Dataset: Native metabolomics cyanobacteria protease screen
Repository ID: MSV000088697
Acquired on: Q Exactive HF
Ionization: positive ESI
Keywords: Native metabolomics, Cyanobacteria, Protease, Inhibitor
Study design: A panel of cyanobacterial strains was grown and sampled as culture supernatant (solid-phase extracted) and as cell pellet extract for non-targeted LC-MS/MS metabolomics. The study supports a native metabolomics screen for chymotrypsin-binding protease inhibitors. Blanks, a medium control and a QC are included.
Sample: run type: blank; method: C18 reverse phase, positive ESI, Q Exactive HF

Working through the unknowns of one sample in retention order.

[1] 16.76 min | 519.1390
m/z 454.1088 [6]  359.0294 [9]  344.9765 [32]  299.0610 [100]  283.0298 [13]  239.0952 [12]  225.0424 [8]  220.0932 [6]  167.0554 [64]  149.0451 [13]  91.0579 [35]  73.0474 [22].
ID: Likely siloxane background ion. Estimated probability 0.95.

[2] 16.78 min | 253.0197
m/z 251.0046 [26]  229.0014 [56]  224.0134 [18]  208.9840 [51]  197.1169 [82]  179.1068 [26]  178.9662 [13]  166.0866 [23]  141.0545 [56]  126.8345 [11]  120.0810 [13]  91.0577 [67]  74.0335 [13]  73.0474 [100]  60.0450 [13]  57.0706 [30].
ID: Probably not a sample metabolite as such: iron adduct ion, FeC7H17O4S+. A better scan would help confirm this. Estimated probability 0.90.

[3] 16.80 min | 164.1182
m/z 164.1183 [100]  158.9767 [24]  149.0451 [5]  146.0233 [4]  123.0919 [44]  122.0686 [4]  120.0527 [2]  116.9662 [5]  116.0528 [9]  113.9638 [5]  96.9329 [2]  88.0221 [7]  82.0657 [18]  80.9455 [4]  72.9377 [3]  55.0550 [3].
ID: Best ion formula, uncertain: C9H14N3+. Estimated probability 0.81.
Assigned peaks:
  m/z 164.1183 C9H14N3+ precursor
  m/z 123.0919 C7H11N2+ loss of C2H3N
  m/z 82.0657 C5H8N+ loss of C4H6N2
  m/z 55.0550 C4H7+ loss of C5H7N3

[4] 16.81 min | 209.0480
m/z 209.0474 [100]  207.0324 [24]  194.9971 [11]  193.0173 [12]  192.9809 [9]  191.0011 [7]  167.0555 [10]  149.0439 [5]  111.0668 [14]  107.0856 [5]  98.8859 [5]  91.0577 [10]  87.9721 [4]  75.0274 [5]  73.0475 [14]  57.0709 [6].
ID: Likely siloxane background ion. Estimated probability 0.95.

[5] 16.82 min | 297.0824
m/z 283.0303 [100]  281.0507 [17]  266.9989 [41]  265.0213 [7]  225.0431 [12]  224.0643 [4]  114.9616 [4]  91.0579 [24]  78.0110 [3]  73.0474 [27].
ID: Probably not a sample metabolite as such: iron adduct ion, FeC10H25O4S+. Estimated probability 0.68.

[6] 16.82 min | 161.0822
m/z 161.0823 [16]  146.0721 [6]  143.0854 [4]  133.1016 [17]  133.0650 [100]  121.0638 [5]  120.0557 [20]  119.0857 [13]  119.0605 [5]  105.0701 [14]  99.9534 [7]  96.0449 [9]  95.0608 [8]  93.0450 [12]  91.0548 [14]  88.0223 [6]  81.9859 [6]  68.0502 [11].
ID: Best ion formula, uncertain: C8H9N4+.

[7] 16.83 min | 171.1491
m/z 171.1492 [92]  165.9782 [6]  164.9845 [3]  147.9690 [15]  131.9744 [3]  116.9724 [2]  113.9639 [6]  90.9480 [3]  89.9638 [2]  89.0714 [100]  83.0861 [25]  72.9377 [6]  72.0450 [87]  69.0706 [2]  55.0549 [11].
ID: [M+H]+ of C9H18N2O; best candidate, uncertain: 3-Cyclohexyl-1,1-dimethylurea, CN(C)C(=O)NC1CCCCC1. Estimated probability 0.52.
Candidates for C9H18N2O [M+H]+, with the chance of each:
  3-Cyclohexyl-1,1-dimethylurea, CN(C)C(=O)NC1CCCCC1, p=52%
  other, p=48%
Assigned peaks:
  m/z 171.1492 C9H19N2O+ precursor
  m/z 89.0714 C3H9N2O+ loss of C6H10
  m/z 83.0861 C6H11+ loss of C3H8N2O
  m/z 72.0450 C3H6NO+ loss of C6H13N
  m/z 55.0549 C4H7+ loss of C5H12N2O

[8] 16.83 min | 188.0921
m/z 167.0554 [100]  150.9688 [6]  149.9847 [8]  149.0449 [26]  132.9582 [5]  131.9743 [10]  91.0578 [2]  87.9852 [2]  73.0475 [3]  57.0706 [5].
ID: Likely siloxane background ion. Estimated probability 0.95.
